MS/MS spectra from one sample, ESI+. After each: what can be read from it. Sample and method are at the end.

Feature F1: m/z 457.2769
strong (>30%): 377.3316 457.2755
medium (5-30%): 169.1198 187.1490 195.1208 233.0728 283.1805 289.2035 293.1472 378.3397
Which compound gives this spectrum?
Best ion formula, uncertain: C22H42NaO8+. A better scan would help confirm this. Elutes at 6.4 min.

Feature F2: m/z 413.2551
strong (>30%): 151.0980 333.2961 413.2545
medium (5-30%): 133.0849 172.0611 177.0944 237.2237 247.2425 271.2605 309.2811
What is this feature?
Best ion formula, uncertain: C19H41O7S+. A better scan would help confirm this. Much of the strong signal is not assigned to this ion. Elutes at 6.4 min.

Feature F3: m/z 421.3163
strong (>30%): 227.1995 [C14H27O2+ loss of C8H18O5]
medium (5-30%): 104.0710 104.9328 149.1348 228.2020 273.1875 274.1755 307.2405 339.2949 419.2772
Best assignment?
Best ion formula, uncertain: C22H45O7+. Elutes at 6.4 min.
Possible structures for C22H44O7 [M+H]+ (probability): CCCCCCCCCCCC(=O)OCCOCCOCCOCCOCCO, p=0.15 | other, p=0.85

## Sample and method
Organism: Homo sapiens
Acquired on: maXis
Preparation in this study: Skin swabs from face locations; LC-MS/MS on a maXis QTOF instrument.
Run details: time: day 1, 8 hours after first use; material: facial skin swab; treatment: Colgate facial cleanser
Data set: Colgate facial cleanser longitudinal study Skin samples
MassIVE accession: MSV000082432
